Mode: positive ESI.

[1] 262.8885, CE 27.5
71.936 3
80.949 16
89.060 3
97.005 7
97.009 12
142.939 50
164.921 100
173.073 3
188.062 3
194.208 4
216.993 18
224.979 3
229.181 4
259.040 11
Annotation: Reads as inorganic or metal-containing ion. Confidence 0.80. The spectrum may be mixed. Retention 1984 s.

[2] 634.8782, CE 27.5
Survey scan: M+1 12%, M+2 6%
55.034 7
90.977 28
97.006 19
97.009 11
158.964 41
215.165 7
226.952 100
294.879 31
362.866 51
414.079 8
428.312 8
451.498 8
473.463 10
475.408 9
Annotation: Reads as inorganic or metal-containing ion. Confidence 0.80. Retention 1984 s.

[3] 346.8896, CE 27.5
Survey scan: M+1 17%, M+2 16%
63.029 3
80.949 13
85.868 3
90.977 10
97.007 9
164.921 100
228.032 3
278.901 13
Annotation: Reads as inorganic or metal-containing ion. Confidence 0.80. Retention 1985 s.

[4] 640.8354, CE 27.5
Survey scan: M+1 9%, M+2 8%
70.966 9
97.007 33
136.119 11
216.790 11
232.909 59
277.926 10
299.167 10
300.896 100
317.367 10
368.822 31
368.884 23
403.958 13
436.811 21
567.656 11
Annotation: Reads as inorganic or metal-containing ion. Confidence 0.80. Retention 1985 s.

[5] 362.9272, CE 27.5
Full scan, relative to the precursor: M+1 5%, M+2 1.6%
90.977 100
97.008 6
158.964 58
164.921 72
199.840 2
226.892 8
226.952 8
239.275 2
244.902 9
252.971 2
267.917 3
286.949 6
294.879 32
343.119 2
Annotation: Reads as inorganic or metal-containing ion. Confidence 0.80. Retention 1986 s.

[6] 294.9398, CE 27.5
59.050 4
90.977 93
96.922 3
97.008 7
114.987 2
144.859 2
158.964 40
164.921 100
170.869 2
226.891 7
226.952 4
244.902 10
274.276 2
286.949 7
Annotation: Reads as inorganic or metal-containing ion. A better scan would help confirm this. Confidence 0.78. The spectrum may be mixed. Retention 1986 s.

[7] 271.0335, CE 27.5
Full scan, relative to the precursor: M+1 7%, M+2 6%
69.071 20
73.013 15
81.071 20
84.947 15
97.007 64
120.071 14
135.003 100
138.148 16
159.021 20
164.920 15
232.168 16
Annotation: Fragments with one fitting formula: 69.071 C5H9+. No confident formula. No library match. Retention 1986 s.

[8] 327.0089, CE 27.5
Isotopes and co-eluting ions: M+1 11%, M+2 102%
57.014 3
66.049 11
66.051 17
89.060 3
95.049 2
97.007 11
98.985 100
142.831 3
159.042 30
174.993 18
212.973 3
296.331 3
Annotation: Best ion formula, uncertain: C9H19Cl3O4P+. Retention 1986 s.

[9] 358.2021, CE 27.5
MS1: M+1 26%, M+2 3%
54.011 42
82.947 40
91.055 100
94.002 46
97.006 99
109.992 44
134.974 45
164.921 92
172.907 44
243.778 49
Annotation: Best ion formula, uncertain: C21H28NO4+. A better scan would help confirm this. Much of the strong signal is not assigned to this ion. Retention 1986 s.

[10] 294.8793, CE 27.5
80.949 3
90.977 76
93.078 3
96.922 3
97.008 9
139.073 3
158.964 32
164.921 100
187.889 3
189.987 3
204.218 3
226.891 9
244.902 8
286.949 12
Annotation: Reads as inorganic or metal-containing ion. Confidence 0.80. The spectrum may be mixed. Retention 1987 s.

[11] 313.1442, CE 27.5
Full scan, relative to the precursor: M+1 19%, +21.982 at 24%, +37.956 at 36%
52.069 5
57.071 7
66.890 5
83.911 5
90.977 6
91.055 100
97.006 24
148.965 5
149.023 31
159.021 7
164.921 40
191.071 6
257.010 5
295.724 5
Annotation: [M+H]+ of C19H20O4; probably Benzyl butyl phthalate, CCCCOC(=O)c1ccccc1C(=O)OCc1ccccc1 or a near isomer. A better scan would help confirm this. Confidence 0.77. Retention 1987 s.
Peak formulas, by exact mass: 57.071 C4H9+; 91.055 C7H7+; 149.023 C8H5O3+; 191.071 C11H11O3+
Possible structures for C19H20O4 [M+H]+ (probability): Benzyl butyl phthalate, CCCCOC(=O)c1ccccc1C(=O)OCc1ccccc1, p=77%; something else, p=23%

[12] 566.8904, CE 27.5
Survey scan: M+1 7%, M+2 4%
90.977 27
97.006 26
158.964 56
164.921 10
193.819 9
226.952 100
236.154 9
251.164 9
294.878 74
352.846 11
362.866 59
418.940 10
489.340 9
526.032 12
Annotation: Reads as inorganic or metal-containing ion. Confidence 0.80. Retention 1987 s.

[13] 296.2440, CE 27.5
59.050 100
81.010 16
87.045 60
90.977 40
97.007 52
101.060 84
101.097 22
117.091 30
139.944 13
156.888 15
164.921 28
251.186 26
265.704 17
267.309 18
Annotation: Best ion formula, uncertain: C14H34NO5+. This spectrum alone may not be enough to confirm it. Confidence 0.80. The spectrum may be mixed. Retention 1988 s.
Peak formulas, by exact mass: 59.050 C3H7O+; 87.045 C4H7O2+; 101.060 C5H9O2+; 101.097 C6H13O+; 117.091 C6H13O2+; 251.186 C12H27O5+ (C2H7N lost)
Possible structures for C14H30O5 [M+NH4]+ (probability): 1-[2-[2-[2-(2-ethoxyethoxy)ethoxy]ethoxy]ethoxy]butane, CCCCOCCOCCOCCOCCOCC, p=35%; something else, p=65%

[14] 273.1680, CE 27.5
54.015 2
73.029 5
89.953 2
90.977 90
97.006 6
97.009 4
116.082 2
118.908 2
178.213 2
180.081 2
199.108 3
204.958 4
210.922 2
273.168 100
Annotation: The ion is C12H26NaO5+. Another ion of the same compound would help confirm this. The spectrum may be mixed. Retention 1989 s.

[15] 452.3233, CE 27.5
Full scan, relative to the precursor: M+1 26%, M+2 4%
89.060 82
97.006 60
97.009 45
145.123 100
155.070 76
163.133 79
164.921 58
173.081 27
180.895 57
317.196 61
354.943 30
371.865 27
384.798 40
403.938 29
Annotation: Tentatively Bis[2-(2-butoxyethoxy)ethyl] hexandioate, CCCCOCCOCCOC(=O)CCCCC(=O)OCCOCCOCCCC (C22H42O8, [M+NH4]+). Much of the strong signal is not assigned to this ion. Retention 1989 s.

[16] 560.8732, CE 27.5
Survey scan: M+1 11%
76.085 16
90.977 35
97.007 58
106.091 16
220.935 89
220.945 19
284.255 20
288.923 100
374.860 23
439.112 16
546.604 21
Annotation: Reads as inorganic or metal-containing ion. Confidence 0.80. Retention 1990 s.

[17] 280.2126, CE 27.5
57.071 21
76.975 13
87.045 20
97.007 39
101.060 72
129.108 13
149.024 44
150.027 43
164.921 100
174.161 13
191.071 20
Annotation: Fragments with one fitting formula: 174.161 C8H20N3O+, 57.071 C4H9+. No confident formula. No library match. The spectrum may be mixed. Retention 1990 s.

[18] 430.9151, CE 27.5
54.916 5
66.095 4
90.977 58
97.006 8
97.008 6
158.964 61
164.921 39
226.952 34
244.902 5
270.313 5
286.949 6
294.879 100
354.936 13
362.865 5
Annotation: Reads as inorganic or metal-containing ion. A better scan would help confirm this. Confidence 0.78. The spectrum may be mixed. Retention 1991 s.

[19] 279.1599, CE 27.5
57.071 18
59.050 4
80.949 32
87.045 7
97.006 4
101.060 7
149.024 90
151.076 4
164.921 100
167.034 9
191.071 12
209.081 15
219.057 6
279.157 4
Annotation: Best ion formula, uncertain: C16H23O4+. Likely class: Benzene and substituted derivatives. Confidence 0.59. The spectrum may be mixed. Retention 1991 s.
Peak formulas, by exact mass: 57.071 C4H9+; 87.045 C4H7O2+; 101.060 C5H9O2+; 149.024 C8H5O3+; 151.076 C9H11O2+; 167.034 C8H7O4+; 191.071 C11H11O3+ (C5H12O lost); 209.081 C11H13O4+ (C5H10 lost); 279.157 C16H23O4+ (precursor)
Possible structures for C16H22O4 [M+H]+ (probability): Diisobutyl phthalate, CC(C)COC(=O)c1ccccc1C(=O)OCC(C)C, p=16%; something else, p=84%

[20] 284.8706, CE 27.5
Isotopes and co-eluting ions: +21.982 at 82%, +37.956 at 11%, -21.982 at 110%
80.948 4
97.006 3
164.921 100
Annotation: Reads as inorganic or metal-containing ion. Confidence 0.80. Retention 1991 s.

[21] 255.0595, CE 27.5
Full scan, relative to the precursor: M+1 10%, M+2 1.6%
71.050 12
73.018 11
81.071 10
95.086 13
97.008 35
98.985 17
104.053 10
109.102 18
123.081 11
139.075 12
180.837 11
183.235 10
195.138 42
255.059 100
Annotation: Fragments with one fitting formula: 71.050 C4H7O+. No confident formula. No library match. Retention 1992 s.

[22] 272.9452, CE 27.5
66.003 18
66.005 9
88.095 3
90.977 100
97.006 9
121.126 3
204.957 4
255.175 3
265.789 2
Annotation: Reads as inorganic or metal-containing ion. A better scan would help confirm this. Confidence 0.78. The spectrum may be mixed. Retention 1992 s.

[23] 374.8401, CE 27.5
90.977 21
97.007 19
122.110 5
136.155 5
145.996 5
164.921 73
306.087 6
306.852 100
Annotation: Reads as inorganic or metal-containing ion. Confidence 0.80. Retention 1992 s.

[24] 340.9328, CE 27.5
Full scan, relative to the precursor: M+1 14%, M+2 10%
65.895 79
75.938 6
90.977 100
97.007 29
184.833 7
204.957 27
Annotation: Reads as inorganic or metal-containing ion. Confidence 0.80. Retention 1993 s.

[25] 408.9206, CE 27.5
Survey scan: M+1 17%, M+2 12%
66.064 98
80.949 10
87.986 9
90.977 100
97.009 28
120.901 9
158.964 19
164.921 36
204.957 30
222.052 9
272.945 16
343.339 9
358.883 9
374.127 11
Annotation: Reads as inorganic or metal-containing ion. Confidence 0.80. Retention 1993 s.

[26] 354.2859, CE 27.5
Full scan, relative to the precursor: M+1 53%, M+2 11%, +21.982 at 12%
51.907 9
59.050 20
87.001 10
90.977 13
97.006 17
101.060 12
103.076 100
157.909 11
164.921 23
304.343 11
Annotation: Fragments with one fitting formula: 103.076 C5H11O2+, 101.060 C5H9O2+, 59.050 C3H7O+. No confident formula. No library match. Retention 1993 s.

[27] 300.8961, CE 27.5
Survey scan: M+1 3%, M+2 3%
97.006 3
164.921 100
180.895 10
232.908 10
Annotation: Reads as inorganic or metal-containing ion. Confidence 0.80. Retention 1994 s.

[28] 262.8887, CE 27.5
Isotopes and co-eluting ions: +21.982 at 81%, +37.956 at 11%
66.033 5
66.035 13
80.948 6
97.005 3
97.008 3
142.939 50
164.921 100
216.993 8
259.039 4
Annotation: Reads as inorganic or metal-containing ion. Confidence 0.80. Retention 1994 s.

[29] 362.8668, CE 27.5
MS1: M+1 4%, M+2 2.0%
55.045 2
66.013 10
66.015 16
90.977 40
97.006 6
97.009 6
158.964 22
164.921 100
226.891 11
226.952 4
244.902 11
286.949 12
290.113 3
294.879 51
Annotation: Reads as inorganic or metal-containing ion. Confidence 0.80. Retention 1994 s.

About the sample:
Source: Homo sapiens
Mass spectrometer: Thermo Q Exactive Orbitrap
Material: Adipocyte spheroids
Method: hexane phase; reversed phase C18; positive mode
Treatment: adipogenic differentiation cocktail
Time: day 19
Strain: TERT-hWA
Extract: hexane phase
Dataset: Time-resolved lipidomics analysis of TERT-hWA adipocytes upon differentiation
